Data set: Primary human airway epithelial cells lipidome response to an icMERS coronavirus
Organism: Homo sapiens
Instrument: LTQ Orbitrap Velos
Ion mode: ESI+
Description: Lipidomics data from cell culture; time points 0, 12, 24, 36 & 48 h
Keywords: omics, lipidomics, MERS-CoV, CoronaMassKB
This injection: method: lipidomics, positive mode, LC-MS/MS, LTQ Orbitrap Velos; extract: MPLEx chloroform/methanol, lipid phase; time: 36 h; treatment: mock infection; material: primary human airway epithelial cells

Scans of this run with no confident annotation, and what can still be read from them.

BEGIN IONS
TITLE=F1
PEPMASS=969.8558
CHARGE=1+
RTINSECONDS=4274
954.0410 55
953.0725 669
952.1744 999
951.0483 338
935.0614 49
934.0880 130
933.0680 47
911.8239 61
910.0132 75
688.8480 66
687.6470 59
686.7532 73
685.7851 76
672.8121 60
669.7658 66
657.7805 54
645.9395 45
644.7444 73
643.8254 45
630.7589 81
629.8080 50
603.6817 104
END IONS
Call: Tentative composition C61H113N2O6+. Another ion of the same compound would help confirm this. Much of the strong signal is not assigned to this ion.

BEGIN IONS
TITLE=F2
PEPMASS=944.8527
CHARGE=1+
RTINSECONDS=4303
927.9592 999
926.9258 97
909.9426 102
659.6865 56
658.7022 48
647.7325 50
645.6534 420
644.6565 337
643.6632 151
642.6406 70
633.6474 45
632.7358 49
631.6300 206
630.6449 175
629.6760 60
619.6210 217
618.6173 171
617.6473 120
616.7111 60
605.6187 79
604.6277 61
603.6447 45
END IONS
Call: Tentative composition C60H112NO6+. What was isolated is the M+2 isotope of that ion.

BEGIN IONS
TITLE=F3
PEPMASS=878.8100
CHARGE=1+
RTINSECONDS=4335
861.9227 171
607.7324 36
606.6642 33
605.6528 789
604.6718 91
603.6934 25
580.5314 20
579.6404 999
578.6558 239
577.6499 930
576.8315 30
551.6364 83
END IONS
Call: Tentative composition C55H106NO6+. What was isolated is the M+2 isotope of that ion.

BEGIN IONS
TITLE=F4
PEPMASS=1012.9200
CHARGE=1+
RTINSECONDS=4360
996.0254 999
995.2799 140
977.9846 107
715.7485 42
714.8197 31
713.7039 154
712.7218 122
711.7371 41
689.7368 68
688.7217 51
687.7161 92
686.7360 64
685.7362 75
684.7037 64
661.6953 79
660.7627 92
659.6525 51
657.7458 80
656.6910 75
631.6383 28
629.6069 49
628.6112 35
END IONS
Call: Tentative composition C65H120NO6+. What was isolated is the M+2 isotope of that ion.

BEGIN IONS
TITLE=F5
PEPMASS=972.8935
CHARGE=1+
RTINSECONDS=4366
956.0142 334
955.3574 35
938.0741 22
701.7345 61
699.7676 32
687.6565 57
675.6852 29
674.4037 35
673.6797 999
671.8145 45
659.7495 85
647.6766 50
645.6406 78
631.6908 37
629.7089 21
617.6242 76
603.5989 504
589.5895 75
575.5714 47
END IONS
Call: Tentative composition C62H118NO6+.

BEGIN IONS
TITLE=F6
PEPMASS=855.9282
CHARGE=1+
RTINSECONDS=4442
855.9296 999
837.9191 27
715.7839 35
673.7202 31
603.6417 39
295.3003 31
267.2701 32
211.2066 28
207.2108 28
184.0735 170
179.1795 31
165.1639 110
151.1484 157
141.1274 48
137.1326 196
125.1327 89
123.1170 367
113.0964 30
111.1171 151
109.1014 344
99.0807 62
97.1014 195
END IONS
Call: By mass alone: 165.1639 C12H21+, 151.1484 C11H19+, 137.1326 C10H17+, 125.1327 C9H17+, 123.1170 C9H15+, 113.0964 C7H13O+, 111.1171 C8H15+, 109.1014 C8H13+, 99.0807 C6H11O+, 97.1014 C7H13+.

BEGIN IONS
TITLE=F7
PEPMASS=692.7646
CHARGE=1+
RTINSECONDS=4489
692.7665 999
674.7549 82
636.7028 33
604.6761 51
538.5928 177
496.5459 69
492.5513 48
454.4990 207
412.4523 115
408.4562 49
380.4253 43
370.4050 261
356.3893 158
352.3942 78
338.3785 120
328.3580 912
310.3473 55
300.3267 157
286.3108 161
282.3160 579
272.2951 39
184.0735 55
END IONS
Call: Candidate ion formulas, none certain: C47H98NO+, score 0.68. If C47H98NO+: main product ions: 674.7549 C47H96N+, 604.6761 C42H86N+, 538.5928 C36H76NO+, 496.5459 C33H70NO+, 492.5513 C34H70N+, 454.4990 C30H64NO+, 412.4523 C27H58NO+, 408.4562 C28H58N+, 380.4253 C26H54N+, 370.4050 C24H52NO+, 356.3893 C23H50NO+, 352.3942 C24H50N+, 338.3785 C23H48N+, 328.3580 C21H46NO+, 310.3473 C21H44N+, 300.3267 C19H42NO+, 286.3108 C18H40NO+, 282.3160 C19H40N+, 272.2951 C17H38NO+.

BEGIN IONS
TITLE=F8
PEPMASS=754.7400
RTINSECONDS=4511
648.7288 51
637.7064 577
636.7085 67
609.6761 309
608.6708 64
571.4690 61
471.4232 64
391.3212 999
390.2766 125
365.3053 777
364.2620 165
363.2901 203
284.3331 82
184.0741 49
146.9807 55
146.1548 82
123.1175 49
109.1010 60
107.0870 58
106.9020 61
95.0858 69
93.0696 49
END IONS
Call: By mass alone: 146.1548 C8H20NO+, 109.1010 C8H13+, 95.0858 C7H11+.

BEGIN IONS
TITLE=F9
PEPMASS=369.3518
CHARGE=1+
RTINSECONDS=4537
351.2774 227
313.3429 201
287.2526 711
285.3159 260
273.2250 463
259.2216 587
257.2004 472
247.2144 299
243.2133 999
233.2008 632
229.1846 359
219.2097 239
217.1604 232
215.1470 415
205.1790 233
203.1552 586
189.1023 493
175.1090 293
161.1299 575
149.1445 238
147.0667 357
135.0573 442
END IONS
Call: The ion is C27H45+. A better scan would help confirm this. Much of the strong signal is not assigned to this ion.

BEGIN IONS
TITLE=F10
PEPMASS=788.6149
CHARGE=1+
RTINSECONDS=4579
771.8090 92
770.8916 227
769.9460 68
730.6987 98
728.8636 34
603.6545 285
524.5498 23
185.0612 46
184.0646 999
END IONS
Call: Tentative composition C44H87NO8P+.

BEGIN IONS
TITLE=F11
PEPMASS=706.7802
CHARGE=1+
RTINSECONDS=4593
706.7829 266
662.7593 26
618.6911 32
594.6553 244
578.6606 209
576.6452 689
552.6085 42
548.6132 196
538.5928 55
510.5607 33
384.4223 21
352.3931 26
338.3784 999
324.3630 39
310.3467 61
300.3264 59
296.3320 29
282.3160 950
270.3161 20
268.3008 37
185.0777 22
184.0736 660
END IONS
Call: Candidate ion formulas, none certain: C48H100NO+, score 0.55. If C48H100NO+: fragment formulas: 594.6553 C40H84NO+, 578.6606 C40H84N+, 576.6452 C40H82N+, 552.6085 C37H78NO+, 548.6132 C38H78N+, 538.5928 C36H76NO+, 338.3784 C23H48N+, 310.3467 C21H44N+, 300.3264 C19H42NO+, 282.3160 C19H40N+.

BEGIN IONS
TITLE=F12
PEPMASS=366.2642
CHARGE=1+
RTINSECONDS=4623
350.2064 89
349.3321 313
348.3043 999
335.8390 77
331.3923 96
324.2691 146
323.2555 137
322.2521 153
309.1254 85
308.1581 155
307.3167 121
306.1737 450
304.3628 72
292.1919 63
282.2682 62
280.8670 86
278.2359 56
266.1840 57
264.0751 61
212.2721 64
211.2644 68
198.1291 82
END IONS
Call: Tentative composition C21H36NO4+. Much of the strong signal is not assigned to this ion.

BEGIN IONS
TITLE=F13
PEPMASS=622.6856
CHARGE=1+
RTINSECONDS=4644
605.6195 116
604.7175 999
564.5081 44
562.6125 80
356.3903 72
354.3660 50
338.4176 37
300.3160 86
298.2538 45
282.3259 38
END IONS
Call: Tentative composition C42H88NO+.

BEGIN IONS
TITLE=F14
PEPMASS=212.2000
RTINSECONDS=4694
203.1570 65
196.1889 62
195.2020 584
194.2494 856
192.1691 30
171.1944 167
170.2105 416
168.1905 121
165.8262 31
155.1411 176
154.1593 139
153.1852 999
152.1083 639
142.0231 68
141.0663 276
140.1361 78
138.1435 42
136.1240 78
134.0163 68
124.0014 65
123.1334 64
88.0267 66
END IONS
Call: Tentative composition C13H26NO+. A better scan would help confirm this. Much of the strong signal is not assigned to this ion.

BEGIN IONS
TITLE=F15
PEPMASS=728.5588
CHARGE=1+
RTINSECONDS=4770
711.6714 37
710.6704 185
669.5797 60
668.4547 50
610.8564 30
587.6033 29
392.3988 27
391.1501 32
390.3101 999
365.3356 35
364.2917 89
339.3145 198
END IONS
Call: The ion is C41H79NO7P+. A better scan would help confirm this.

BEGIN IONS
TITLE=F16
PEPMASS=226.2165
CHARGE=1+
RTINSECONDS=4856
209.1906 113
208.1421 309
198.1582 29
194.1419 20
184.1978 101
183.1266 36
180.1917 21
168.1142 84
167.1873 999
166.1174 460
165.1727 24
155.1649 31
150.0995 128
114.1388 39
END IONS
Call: Tentative composition C14H28NO+. Much of the strong signal is not assigned to this ion.

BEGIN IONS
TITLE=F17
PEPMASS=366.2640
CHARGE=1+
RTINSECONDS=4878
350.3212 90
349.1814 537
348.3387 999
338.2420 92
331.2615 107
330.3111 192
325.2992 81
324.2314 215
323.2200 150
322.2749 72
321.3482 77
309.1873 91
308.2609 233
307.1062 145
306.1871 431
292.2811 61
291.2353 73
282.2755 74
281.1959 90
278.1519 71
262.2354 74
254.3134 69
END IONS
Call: Tentative composition C21H36NO4+. Much of the strong signal is not assigned to this ion.

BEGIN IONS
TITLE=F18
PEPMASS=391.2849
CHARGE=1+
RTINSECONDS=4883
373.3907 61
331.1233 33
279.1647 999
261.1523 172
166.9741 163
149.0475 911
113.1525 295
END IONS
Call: Tentative composition C24H39O4+. Much of the strong signal is not assigned to this ion.

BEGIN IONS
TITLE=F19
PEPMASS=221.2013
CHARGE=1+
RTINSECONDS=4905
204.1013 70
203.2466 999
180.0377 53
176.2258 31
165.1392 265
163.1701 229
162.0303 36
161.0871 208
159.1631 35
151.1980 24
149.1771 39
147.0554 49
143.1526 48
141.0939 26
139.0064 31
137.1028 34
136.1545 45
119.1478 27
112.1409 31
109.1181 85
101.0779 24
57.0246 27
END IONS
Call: Mass differences fit C4H8 to 165.1392. By mass alone: 165.1392 C10H17N2+.

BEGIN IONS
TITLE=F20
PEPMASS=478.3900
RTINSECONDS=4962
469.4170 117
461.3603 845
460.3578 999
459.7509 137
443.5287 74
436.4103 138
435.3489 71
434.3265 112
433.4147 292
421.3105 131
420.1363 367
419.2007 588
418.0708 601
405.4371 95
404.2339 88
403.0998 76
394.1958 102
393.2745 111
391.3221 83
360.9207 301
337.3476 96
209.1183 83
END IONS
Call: Tentative composition C29H52NO4+.

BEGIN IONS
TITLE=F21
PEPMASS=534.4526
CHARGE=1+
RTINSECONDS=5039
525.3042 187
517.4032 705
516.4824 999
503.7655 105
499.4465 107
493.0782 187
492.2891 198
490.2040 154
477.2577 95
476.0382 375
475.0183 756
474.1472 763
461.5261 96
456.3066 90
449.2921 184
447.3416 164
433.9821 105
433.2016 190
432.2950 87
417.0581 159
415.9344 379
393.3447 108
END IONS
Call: Tentative composition C33H60NO4+. A better scan would help confirm this.

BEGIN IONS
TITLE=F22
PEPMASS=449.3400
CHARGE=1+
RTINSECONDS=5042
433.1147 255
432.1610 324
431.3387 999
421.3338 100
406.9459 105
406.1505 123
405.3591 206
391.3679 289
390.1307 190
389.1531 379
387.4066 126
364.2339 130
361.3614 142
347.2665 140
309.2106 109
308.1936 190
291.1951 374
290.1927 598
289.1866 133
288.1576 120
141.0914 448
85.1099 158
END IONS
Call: By mass alone: 141.0914 C8H13O2+.
